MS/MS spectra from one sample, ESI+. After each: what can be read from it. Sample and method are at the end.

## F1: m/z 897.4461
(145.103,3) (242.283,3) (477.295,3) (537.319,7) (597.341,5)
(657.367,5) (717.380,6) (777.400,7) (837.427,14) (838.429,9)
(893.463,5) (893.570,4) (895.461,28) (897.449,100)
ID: Best ion formula, uncertain: C43H70NaO18+. This scan alone may not settle the call. Retention time: 390 s.

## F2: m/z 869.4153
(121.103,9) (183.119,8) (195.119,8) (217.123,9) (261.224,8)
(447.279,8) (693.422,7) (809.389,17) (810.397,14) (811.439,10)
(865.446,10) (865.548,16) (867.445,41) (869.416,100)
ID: Best ion formula, uncertain: C41H66NaO18+. Retention time: 389 s.

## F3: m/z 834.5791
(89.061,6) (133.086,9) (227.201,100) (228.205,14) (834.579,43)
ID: [M+NH4]+ of C40H80O16; probably CCCCCCCCCCCC(=O)OCCOCCOCCOCCOCCOCCOCCOCCOCCOCCOCCOCCOCCOCCO or a near isomer. Class: Fatty Acyls. Retention time: 372 s.
Fragment ions: m/z 89.061 C4H9O2+ | m/z 227.201 C14H27O2+ | m/z 834.579 C40H84NO16+ precursor
Candidates for C40H80O16 [M+NH4]+, with the chance of each: 0.76 CCCCCCCCCCCC(=O)OCCOCCOCCOCCOCCOCCOCCOCCOCCOCCOCCOCCOCCOCCO | 0.24 something else

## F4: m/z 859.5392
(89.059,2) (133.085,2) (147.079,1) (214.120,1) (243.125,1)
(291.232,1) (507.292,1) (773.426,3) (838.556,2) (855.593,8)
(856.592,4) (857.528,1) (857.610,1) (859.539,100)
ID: Best ion formula, uncertain: C43H80NaO15+. This scan alone may not settle the call. Retention time: 379 s.

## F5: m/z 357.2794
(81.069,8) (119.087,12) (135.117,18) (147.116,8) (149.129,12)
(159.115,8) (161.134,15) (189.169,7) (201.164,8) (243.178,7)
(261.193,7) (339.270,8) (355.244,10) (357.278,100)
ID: Composition C24H37O2+; not identified further. Retention time: 382 s.

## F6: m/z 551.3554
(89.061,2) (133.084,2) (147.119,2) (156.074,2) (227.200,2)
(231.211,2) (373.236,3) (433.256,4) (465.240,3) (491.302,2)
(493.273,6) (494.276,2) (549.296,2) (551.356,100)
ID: Best ion formula, uncertain: C29H52NaO8+. Another ion of the same compound would help confirm this. Retention time: 383 s.

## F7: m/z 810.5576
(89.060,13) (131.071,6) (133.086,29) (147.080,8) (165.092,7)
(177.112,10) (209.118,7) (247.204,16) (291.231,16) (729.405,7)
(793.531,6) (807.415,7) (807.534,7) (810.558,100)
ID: Best ion formula, uncertain: C41H80NO14+. This scan alone may not settle the call. Retention time: 380 s.
Fragment ions: m/z 89.060 C4H9O2+ | m/z 131.071 C6H11O3+ | m/z 147.080 C10H11O+ | m/z 209.118 C12H17O3+ | m/z 291.231 C19H31O2+ | m/z 793.531 C41H77O14+ loss of NH3 | m/z 810.558 C41H80NO14+ precursor
Candidates for C41H76O14 [M+NH4]+, with the chance of each: 0.27 CCCCCCCCCc1ccc(OCCOCCOCCOCCOCCOCCOCCOCCOCCOCCOCCOCCOCCO)cc1 | 0.73 something else

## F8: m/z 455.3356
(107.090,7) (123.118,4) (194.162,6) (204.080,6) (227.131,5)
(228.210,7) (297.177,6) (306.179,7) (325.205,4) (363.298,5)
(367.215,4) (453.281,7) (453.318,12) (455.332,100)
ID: No confident formula. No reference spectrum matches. Retention time: 391 s.

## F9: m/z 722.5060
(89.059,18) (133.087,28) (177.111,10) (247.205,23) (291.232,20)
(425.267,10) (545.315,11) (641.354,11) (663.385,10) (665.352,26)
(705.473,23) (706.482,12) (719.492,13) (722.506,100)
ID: Best ion formula, uncertain: C37H72NO12+. Retention time: 380 s.

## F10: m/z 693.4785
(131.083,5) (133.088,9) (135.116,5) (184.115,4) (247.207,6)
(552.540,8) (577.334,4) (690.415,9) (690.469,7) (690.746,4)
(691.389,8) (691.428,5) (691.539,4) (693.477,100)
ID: Best ion formula, uncertain: C36H69O12+. This scan alone may not settle the call. Retention time: 391 s.

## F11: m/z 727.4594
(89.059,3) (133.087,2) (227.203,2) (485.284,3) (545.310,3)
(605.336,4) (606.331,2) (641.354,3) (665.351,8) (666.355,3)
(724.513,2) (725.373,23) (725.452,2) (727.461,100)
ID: Best ion formula, uncertain: C37H68NaO12+. Another ion of the same compound would help confirm this. Retention time: 381 s.

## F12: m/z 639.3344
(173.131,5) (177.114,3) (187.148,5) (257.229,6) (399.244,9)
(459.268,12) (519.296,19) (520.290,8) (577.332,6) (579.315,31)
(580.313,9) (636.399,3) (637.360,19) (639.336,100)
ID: Best ion formula, uncertain: C31H52NaO12+. This scan alone may not settle the call. Retention time: 390 s.

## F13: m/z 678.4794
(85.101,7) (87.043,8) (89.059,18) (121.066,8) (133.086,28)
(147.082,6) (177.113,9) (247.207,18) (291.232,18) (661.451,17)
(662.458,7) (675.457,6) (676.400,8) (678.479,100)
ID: Likely formula C35H64O11 ([M+NH4]+, ion C35H68NO11+). This scan alone may not settle the call. Retention time: 381 s.
Fragment ions: m/z 85.101 C6H13+ | m/z 87.043 C4H7O2+ | m/z 89.059 C4H9O2+ | m/z 121.066 C8H9O+ | m/z 291.232 C19H31O2+ | m/z 661.451 C35H65O11+ loss of NH3 | m/z 678.479 C35H68NO11+ precursor
Candidates for C35H64O11 [M+NH4]+, with the chance of each: 0.39 CCCCCCCCCc1ccc(OCCOCCOCCOCCOCCOCCOCCOCCOCCOCCO)cc1 | 0.06 CCCCCCCCCc1ccccc1OCCOCCOCCOCCOCCOCCOCCOCCOCCOCCO | 0.05 CC(C)CCCCCCc1ccc(OCCOCCOCCOCCOCCOCCOCCOCCOCCOCCO)cc1 | 0.50 something else

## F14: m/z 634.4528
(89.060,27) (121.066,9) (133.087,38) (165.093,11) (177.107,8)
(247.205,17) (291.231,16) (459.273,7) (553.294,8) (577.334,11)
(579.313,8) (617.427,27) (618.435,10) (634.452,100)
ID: Tentatively Nonoxynol-9, CCCCCCCCCc1ccc(OCCOCCOCCOCCOCCOCCOCCOCCOCCO)cc1 (C33H60O10, [M+NH4]+). This scan alone may not settle the call. Retention time: 383 s.
Fragment ions: m/z 89.060 C4H9O2+ | m/z 121.066 C8H9O+ | m/z 247.205 C17H27O+ | m/z 291.231 C19H31O2+ | m/z 617.427 C33H61O10+ loss of NH3 | m/z 634.452 C33H64NO10+ precursor
Candidates for C33H60O10 [M+NH4]+, with the chance of each: 0.54 Nonoxynol-9, CCCCCCCCCc1ccc(OCCOCCOCCOCCOCCOCCOCCOCCOCCO)cc1 | 0.46 something else

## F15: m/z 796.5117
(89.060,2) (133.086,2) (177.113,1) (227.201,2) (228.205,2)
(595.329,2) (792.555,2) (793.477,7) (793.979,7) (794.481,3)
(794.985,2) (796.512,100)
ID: Fragments with one fitting formula: 89.060 C4H9O2+. Commonly read as 89.060 (polyethylene glycol unit), though other structures fit. No confident formula. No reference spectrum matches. Retention time: 371 s.

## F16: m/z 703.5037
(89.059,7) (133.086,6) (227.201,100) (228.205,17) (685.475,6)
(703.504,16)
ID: Likely formula C34H68O13 ([M+NH4]+, ion C34H72NO13+). What was isolated is the M+1 isotope of that ion. Retention time: 374 s.

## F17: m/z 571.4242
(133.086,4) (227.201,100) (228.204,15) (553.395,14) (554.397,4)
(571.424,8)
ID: Candidate ion formulas, none certain: C36H56N2NaO2+ (score 0.13, explains 66%). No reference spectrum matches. Retention time: 375 s.

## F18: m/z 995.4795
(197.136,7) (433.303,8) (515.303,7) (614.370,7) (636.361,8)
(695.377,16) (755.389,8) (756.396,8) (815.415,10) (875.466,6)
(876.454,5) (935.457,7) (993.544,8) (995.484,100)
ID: Best ion formula, uncertain: C48H76NaO20+. This scan alone may not settle the call. Retention time: 390 s.

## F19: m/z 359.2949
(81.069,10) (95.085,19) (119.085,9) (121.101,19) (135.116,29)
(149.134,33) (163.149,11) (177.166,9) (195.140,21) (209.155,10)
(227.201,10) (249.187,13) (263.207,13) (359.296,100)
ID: Composition C24H39O2+; not identified further. This scan alone may not settle the call. Retention time: 374 s.

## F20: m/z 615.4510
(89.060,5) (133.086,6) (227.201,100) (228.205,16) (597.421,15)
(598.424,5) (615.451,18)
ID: Fragments with one fitting formula: 89.060 C4H9O2+. No confident formula. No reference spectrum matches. Retention time: 374 s.

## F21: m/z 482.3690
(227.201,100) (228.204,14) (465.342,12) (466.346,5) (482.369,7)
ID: [M+NH4]+ of C24H48O8; probably CCCCCCCCCCCC(=O)OCCOCCOCCOCCOCCOCCO or a near isomer. Class: Fatty Acyls. Retention time: 378 s.
Fragment ions: m/z 227.201 C14H27O2+ | m/z 465.342 C24H49O8+ loss of NH3 | m/z 482.369 C24H52NO8+ precursor
Candidates for C24H48O8 [M+NH4]+, with the chance of each: 0.77 CCCCCCCCCCCC(=O)OCCOCCOCCOCCOCCOCCO | 0.23 something else

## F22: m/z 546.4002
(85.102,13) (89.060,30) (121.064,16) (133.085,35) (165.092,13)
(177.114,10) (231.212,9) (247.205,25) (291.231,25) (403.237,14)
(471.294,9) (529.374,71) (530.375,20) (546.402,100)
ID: Composition C29H56NO8+; not identified further. This scan alone may not settle the call. Retention time: 384 s.
Fragment ions: m/z 121.064 C8H9O+ | m/z 231.212 C17H27+ | m/z 247.205 C17H27O+ | m/z 291.231 C19H31O2+ | m/z 529.374 C29H53O8+ loss of NH3
Candidates for C29H52O8 [M+NH4]+, with the chance of each: 0.31 CCCCCCCCCc1ccc(OCCOCCOCCOCCOCCOCCOCCO)cc1 | 0.06 CC(C)CCCCCCc1ccc(OCCOCCOCCOCCOCCOCCOCCO)cc1 | 0.63 something else

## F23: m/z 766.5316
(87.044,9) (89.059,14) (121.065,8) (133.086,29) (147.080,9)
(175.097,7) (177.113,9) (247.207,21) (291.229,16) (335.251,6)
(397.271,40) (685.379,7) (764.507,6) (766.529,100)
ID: Best ion formula, uncertain: C39H76NO13+. This scan alone may not settle the call. Retention time: 380 s.

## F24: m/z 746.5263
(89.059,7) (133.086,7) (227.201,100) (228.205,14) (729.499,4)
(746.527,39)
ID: [M+NH4]+ of C36H72O14; probably CCCCCCCCCCCC(=O)OCCOCCOCCOCCOCCOCCOCCOCCOCCOCCOCCOCCO or a near isomer. Class: Fatty Acyls. Retention time: 373 s.
Fragment ions: m/z 89.059 C4H9O2+ | m/z 227.201 C14H27O2+ | m/z 729.499 C36H73O14+ loss of NH3 | m/z 746.527 C36H76NO14+ precursor
Candidates for C36H72O14 [M+NH4]+, with the chance of each: 0.72 CCCCCCCCCCCC(=O)OCCOCCOCCOCCOCCOCCOCCOCCOCCOCCOCCOCCO | 0.28 something else

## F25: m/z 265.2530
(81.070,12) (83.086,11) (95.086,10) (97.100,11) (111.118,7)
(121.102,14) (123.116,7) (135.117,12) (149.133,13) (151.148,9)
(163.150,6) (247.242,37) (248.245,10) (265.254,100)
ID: Composition C18H33O+; not identified further. Class: Fatty Acyls. Retention time: 387 s.
Fragment ions: m/z 81.070 C6H9+ | m/z 83.086 C6H11+ | m/z 95.086 C7H11+ | m/z 97.100 C7H13+ | m/z 121.102 C9H13+ | m/z 135.117 C10H15+ | m/z 149.133 C11H17+ | m/z 151.148 C11H19+ | m/z 247.242 C18H31+ loss of H2O | m/z 265.254 C18H33O+ precursor

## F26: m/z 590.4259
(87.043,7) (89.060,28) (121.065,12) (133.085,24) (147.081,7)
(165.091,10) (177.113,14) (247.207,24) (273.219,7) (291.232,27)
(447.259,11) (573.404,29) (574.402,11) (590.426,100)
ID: Composition C31H60NO9+; not identified further. This scan alone may not settle the call. Retention time: 383 s.
Fragment ions: m/z 121.065 C8H9O+ | m/z 147.081 C10H11O+ | m/z 165.091 C10H13O2+ | m/z 291.232 C19H31O2+ | m/z 447.259 C22H39O9+ | m/z 590.426 C31H60NO9+ precursor

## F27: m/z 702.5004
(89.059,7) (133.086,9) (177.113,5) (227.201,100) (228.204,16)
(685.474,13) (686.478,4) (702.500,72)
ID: [M+NH4]+ of C34H68O13; probably CCCCCCCCCCCC(=O)OCCOCCOCCOCCOCCOCCOCCOCCOCCOCCOCCO or a near isomer. Class: Fatty Acyls. Retention time: 372 s.
Fragment ions: m/z 89.059 C4H9O2+ | m/z 227.201 C14H27O2+ | m/z 685.474 C34H69O13+ loss of NH3 | m/z 702.500 C34H72NO13+ precursor
Candidates for C34H68O13 [M+NH4]+, with the chance of each: 0.76 CCCCCCCCCCCC(=O)OCCOCCOCCOCCOCCOCCOCCOCCOCCOCCOCCO | 0.24 something else

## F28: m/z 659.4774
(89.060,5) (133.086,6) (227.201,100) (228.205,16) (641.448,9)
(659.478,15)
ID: Fragments with one fitting formula: 89.060 C4H9O2+. Candidate ion formulas, none certain: C34H67N4O6S+ (score 0.49, explains 64%); C42H63N2O4+ (score 0.23, explains 61%). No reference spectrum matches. Retention time: 373 s.

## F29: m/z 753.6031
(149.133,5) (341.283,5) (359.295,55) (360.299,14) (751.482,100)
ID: Composition C48H81O6+; not identified further. Some main peaks are unassigned, so the spectrum may be mixed. Retention time: 374 s.

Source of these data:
Species: Homo sapiens
Mass spectrometer: maXis impact HD
Preparation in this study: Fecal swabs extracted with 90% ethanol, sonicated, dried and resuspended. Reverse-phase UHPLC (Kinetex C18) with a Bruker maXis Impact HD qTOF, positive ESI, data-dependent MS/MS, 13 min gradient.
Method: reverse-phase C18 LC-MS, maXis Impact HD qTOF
Extract: 90% ethanol-water
Material: stool (fecal swab)
Dataset: American Gut Phase 1 - Metabolomics
